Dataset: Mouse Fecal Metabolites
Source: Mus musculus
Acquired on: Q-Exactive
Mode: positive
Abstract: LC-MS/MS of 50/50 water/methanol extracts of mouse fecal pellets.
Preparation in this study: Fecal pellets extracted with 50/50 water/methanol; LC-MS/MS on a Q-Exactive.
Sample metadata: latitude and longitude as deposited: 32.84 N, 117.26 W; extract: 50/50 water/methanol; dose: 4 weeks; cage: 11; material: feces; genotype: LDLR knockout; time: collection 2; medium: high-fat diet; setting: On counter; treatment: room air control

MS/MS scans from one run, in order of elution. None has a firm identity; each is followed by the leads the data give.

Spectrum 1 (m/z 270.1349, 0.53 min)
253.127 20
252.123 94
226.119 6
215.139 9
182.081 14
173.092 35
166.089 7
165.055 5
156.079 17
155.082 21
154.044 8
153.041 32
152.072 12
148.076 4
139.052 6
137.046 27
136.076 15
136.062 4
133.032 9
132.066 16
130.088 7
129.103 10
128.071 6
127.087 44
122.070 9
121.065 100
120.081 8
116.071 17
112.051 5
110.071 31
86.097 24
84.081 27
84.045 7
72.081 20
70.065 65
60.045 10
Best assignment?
Small ions: 132.066 C5H10NO3+, 120.081 C8H10N+, 116.071 C5H10NO2+, 86.097 C5H12N+, 84.081 C5H10N+, 84.045 C4H6NO+, 72.081 C4H10N+, 70.065 C4H8N+, 60.045 C2H6NO+. Candidate ion formulas, none certain: C13H20NO5+ (score 0.44, explains 66%). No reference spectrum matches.

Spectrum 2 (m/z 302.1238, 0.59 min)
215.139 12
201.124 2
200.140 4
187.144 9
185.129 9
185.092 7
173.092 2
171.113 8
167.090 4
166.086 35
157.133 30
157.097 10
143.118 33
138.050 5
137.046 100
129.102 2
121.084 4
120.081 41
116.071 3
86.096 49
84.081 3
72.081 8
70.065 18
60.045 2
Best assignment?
Tentative composition C13H20NO7+. This spectrum alone may not be enough to confirm it.

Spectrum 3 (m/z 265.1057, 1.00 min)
265.104 100 C10H21N2O2S2+ (precursor)
248.107 11
248.059 11
246.137 9
228.126 9
222.125 7
220.063 8
202.052 4
200.131 12
182.131 4
156.078 6
149.098 5
147.115 5
144.048 25 C6H10NOS+
141.093 8
136.077 4
130.087 8 C6H12NO2+
129.102 22 C6H13N2O+
126.023 10
122.071 97
120.082 12
120.046 5 C7H6NO+
116.071 6 C5H10NO2+
113.096 22 C7H13O+
110.073 12
95.085 21 C7H11+
88.040 5 C3H6NO2+
87.100 4
86.097 64 C5H12N+
84.081 20 C5H10N+
84.045 5 C4H6NO+
72.081 27 C4H10N+
72.077 4
70.065 48 C4H8N+
69.070 5 C5H9+
60.045 10 C2H6NO+
Best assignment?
Tentative composition C10H21N2O2S2+. This spectrum alone may not be enough to confirm it. (p = 0.59).
Candidates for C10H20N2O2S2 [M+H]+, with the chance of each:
  N-(4-methylsulfinylbutyl)morpholine-4-carbothioamide, CS(=O)CCCCNC(=S)N1CCOCC1 10%
  something else 90%

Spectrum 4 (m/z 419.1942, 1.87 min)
366.208 10
320.123 13 C15H18N3O5+ (loss of C5H9NO)
303.097 23 C15H15N2O5+
287.161 8 C13H23N2O5+
286.155 31 C16H20N3O2+
259.167 9
258.160 39 C15H20N3O+
253.121 9 C17H17O2+
249.127 9 C18H17O+
221.128 18 C12H17N2O2+
207.114 16 C11H15N2O2+
187.087 36 C11H11N2O+
170.060 12 C11H8NO+
159.092 46 C10H11N2+
147.113 14 C6H15N2O2+
136.076 15 C8H10NO+
132.081 24 C9H10N+
130.086 18 C6H12NO2+
130.067 13
130.050 12 C5H8NO3+
129.102 23 C6H13N2O+
128.091 10
127.087 99 C6H11N2O+
126.055 11 C6H8NO2+
120.082 13
116.071 23 C5H10NO2+
110.071 20 C5H8N3+
102.056 9 C4H8NO2+
88.040 9 C3H6NO2+
86.096 100 C5H12N+
84.081 31 C5H10N+
84.044 16 C4H6NO+
74.061 9 C3H8NO+
72.081 95 C4H10N+
70.065 43 C4H8N+
56.050 8 C3H6N+
Best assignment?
Tentatively CC(C)C(N)C(=O)NC(Cc1c[nH]c2ccccc12)C(=O)NC(CC(=O)O)C(=O)O or a related isomer (C20H26N4O6, [M+H]+). Class: Polypeptides. (p = 0.52).
Candidates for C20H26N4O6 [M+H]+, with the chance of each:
  CC(C)C(N)C(=O)NC(Cc1c[nH]c2ccccc12)C(=O)NC(CC(=O)O)C(=O)O 11%
  CC(C)C(NC(=O)C(N)Cc1c[nH]c2ccccc12)C(=O)NC(CC(=O)O)C(=O)O 3%
  something else 86%

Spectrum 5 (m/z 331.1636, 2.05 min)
331.163 11 C13H23N4O6+ (precursor)
299.138 8
296.127 7
282.111 12 C12H16N3O5+ (loss of CH7NO)
281.128 5
255.120 16
254.117 66
250.143 3
240.100 3
239.117 20
236.107 3
233.149 19 C10H21N2O4+ (loss of C3H2N2O2)
231.170 7 C11H23N2O3+ (loss of C2N2O3)
224.107 7
217.155 4
214.163 8
213.160 28 C11H21N2O2+
201.124 24 C9H17N2O3+
187.144 5 C9H19N2O2+
186.168 14
185.165 62 C10H21N2O+
181.134 6 C10H17N2O+
173.128 26 C8H17N2O2+
132.102 6 C6H14NO2+
128.107 14 C7H14NO+
120.081 4 C8H10N+
118.086 4 C5H12NO2+
116.070 4 C5H10NO2+
87.100 9
86.096 100 C5H12N+
84.081 6 C5H10N+
74.060 13 C3H8NO+
73.084 5
72.081 87 C4H10N+
70.065 13 C4H8N+
55.055 3
Identity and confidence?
Tentative composition C13H23N4O6+. This spectrum alone may not be enough to confirm it. (p = 0.59)

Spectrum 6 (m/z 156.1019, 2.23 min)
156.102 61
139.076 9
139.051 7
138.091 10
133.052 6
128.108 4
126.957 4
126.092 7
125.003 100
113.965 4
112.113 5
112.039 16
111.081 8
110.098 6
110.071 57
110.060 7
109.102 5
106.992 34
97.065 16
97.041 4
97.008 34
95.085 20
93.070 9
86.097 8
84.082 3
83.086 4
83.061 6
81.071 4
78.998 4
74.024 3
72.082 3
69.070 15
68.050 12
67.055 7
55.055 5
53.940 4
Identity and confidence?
Ion formula C8H14NO2+; adduct and structure open.

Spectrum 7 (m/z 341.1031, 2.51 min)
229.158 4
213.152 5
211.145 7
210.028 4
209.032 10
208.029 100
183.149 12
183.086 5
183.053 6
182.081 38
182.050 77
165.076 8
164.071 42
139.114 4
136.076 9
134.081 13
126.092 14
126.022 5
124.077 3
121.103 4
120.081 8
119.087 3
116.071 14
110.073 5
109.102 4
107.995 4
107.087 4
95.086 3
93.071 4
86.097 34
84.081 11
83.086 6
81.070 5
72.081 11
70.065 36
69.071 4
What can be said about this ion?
Small ions: 134.081 C5H12NO3+, 120.081 C8H10N+, 116.071 C5H10NO2+, 86.097 C5H12N+, 84.081 C5H10N+, 83.086 C6H11+, 81.070 C6H9+, 72.081 C4H10N+, 70.065 C4H8N+. No confident formula. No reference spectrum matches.

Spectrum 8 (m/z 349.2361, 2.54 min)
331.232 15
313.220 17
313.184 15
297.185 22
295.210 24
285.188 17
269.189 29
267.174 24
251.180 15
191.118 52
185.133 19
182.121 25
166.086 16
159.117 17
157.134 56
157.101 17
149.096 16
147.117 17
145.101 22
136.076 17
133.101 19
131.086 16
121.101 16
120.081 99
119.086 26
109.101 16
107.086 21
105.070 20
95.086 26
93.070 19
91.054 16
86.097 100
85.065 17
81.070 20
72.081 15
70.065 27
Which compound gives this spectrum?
Small ions: 159.117 C12H15+, 157.101 C12H13+, 147.117 C11H15+, 145.101 C11H13+, 133.101 C10H13+, 131.086 C10H11+, 120.081 C8H10N+, 119.086 C9H11+, 109.101 C8H13+, 107.086 C8H11+, 105.070 C8H9+, 95.086 C7H11+, 93.070 C7H9+, 91.054 C7H7+, 86.097 C5H12N+, 81.070 C6H9+, 72.081 C4H10N+, 70.065 C4H8N+. No confident formula. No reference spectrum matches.

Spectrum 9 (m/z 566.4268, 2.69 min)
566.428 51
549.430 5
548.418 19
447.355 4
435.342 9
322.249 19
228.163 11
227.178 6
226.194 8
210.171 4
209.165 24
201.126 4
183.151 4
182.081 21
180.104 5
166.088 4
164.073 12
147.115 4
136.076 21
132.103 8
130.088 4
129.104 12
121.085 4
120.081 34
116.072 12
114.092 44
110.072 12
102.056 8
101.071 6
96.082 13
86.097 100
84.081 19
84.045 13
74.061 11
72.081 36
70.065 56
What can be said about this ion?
Mass differences fit H2O to 548.418. Small ions: 120.081 C8H10N+, 102.056 C4H8NO2+, 101.071 C4H9N2O+, 96.082 C6H10N+, 86.097 C5H12N+, 84.081 C5H10N+, 84.045 C4H6NO+, 74.061 C3H8NO+, 72.081 C4H10N+, 70.065 C4H8N+. Candidate ion formulas, none certain: C30H56N5O5+ (score 0.24, explains 89%). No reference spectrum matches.

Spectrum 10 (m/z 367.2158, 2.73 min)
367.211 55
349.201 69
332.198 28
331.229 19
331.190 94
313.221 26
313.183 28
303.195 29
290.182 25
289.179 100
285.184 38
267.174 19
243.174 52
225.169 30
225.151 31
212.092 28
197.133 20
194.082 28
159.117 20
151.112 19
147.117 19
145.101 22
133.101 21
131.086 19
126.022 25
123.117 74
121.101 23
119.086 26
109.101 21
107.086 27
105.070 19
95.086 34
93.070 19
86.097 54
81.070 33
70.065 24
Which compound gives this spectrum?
Mass differences fit 3 H2O to 313.183. Small ions: 159.117 C12H15+, 147.117 C11H15+, 145.101 C11H13+, 133.101 C10H13+, 131.086 C10H11+, 123.117 C9H15+, 119.086 C9H11+, 109.101 C8H13+, 107.086 C8H11+, 105.070 C8H9+, 95.086 C7H11+, 93.070 C7H9+, 86.097 C5H12N+, 81.070 C6H9+, 70.065 C4H8N+. No confident formula. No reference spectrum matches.

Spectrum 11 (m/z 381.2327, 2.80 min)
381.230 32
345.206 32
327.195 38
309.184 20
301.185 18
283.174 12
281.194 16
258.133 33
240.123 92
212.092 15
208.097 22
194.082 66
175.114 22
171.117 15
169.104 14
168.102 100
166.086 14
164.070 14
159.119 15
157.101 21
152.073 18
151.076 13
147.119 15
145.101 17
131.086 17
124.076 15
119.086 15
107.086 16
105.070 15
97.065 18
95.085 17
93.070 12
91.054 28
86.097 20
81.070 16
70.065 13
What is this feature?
Small ions: 171.117 C13H15+, 157.101 C12H13+, 145.101 C11H13+, 131.086 C10H11+, 119.086 C9H11+, 107.086 C8H11+, 105.070 C8H9+, 95.085 C7H11+, 93.070 C7H9+, 91.054 C7H7+, 86.097 C5H12N+, 81.070 C6H9+, 70.065 C4H8N+. No confident formula. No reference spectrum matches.

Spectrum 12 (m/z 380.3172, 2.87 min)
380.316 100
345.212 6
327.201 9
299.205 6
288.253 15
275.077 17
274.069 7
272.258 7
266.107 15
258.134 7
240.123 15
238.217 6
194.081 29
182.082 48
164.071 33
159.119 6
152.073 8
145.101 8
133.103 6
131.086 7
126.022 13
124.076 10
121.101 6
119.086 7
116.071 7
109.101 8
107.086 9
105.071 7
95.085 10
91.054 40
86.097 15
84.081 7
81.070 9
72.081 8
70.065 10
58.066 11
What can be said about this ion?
Small ions: 145.101 C11H13+, 131.086 C10H11+, 119.086 C9H11+, 116.071 C5H10NO2+, 109.101 C8H13+, 107.086 C8H11+, 105.071 C8H9+, 95.085 C7H11+, 91.054 C7H7+, 86.097 C5H12N+, 84.081 C5H10N+, 81.070 C6H9+, 72.081 C4H10N+, 70.065 C4H8N+, 58.066 C3H8N+. Candidate ion formulas, none certain: C23H42NO3+ (score 0.27, explains 76%). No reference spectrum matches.

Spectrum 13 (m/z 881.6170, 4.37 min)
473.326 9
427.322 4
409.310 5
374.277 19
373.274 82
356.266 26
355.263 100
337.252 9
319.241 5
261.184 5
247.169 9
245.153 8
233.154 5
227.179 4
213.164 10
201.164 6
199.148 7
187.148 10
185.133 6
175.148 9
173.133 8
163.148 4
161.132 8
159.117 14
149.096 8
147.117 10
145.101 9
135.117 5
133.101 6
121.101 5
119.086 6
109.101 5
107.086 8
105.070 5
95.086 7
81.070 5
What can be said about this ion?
Small ions: 173.133 C13H17+, 161.132 C12H17+, 159.117 C12H15+, 147.117 C11H15+, 145.101 C11H13+, 135.117 C10H15+, 133.101 C10H13+, 119.086 C9H11+, 109.101 C8H13+, 107.086 C8H11+, 95.086 C7H11+. No confident formula. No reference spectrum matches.

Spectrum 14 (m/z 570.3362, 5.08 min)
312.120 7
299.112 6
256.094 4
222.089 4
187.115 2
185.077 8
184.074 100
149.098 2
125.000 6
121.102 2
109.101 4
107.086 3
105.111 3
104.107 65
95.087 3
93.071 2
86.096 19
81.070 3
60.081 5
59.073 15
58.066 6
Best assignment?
Small ions: 104.107 C5H14NO+, 86.096 C5H12N+, 60.081 C3H10N+, 58.066 C3H8N+. No confident formula. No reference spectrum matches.

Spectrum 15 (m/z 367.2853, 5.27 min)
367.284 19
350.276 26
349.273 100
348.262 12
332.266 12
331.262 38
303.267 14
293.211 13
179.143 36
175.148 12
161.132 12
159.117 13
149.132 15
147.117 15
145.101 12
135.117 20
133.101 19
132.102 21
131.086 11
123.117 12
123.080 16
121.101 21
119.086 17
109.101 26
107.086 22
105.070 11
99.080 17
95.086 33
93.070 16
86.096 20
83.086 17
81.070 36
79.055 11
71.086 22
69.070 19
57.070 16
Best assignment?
Small ions: 161.132 C12H17+, 159.117 C12H15+, 149.132 C11H17+, 147.117 C11H15+, 145.101 C11H13+, 135.117 C10H15+, 133.101 C10H13+, 131.086 C10H11+, 123.117 C9H15+, 119.086 C9H11+, 109.101 C8H13+, 107.086 C8H11+, 105.070 C8H9+, 95.086 C7H11+, 93.070 C7H9+, 86.096 C5H12N+, 83.086 C6H11+, 81.070 C6H9+, 79.055 C6H7+, 71.086 C5H11+, 69.070 C5H9+, 57.070 C4H9+. No confident formula. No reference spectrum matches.

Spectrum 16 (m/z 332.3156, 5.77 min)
298.287 24
297.278 100 C19H37O2+ (loss of H2O + NH3)
266.259 23
265.252 77 C18H33O+ (loss of CH9NO2)
264.244 5
248.248 7
247.242 66 C18H31+ (loss of CH11NO3)
240.272 19
199.171 5
191.183 5
177.166 5
163.149 8 C12H19+
149.134 18
139.113 6
137.134 9 C10H17+
135.117 32 C10H15+
129.092 5 C7H13O2+
123.118 15 C9H15+
121.103 22
111.118 17 C8H15+
111.081 5 C7H11O+
109.102 15 C8H13+
107.086 8 C8H11+
97.102 27 C7H13+
96.090 5
95.087 26 C7H11+
93.070 7 C7H9+
91.054 55 C7H7+
89.060 6
85.102 11 C6H13+
83.086 25 C6H11+
81.071 25 C6H9+
71.086 17 C5H11+
69.071 21 C5H9+
58.066 19
57.070 29 C4H9+
What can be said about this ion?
Tentatively methyl 11-hydroxyoctadecanoate, CCCCCCCC(O)CCCCCCCCCC(=O)OC or a related isomer (C19H38O3, [M+NH4]+). Class: Fatty Acyls. (p = 0.51).
Candidates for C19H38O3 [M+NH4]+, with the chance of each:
  Methyl 12-hydroxyoctadecanoate, CCCCCCC(O)CCCCCCCCCCC(=O)OC 14%
  methyl 10-hydroxyoctadecanoate, CCCCCCCCC(O)CCCCCCCCC(=O)OC 10%
  methyl (9R)-9-hydroxyoctadecanoate, CCCCCCCCCC(O)CCCCCCCC(=O)OC 8%
  methyl 11-hydroxyoctadecanoate, CCCCCCCC(O)CCCCCCCCCC(=O)OC 7%
  methyl 13-hydroxyoctadecanoate, CCCCCC(O)CCCCCCCCCCCC(=O)OC 3%
  something else 58%

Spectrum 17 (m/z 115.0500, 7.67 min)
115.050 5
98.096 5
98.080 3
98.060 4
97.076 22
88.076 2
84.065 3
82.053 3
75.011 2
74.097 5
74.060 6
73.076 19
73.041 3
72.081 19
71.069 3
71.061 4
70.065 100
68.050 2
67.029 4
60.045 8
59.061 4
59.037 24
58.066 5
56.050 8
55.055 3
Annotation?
Tentative composition C4H7N2O2+. This spectrum alone may not be enough to confirm it. Some main peaks are unassigned, so the spectrum may be mixed.

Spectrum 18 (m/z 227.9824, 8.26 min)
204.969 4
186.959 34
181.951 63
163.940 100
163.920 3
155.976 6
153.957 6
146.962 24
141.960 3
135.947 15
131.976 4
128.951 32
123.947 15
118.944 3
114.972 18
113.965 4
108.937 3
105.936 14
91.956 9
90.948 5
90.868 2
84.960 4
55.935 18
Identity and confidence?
Likely inorganic or metal-containing ion. (p = 0.80)
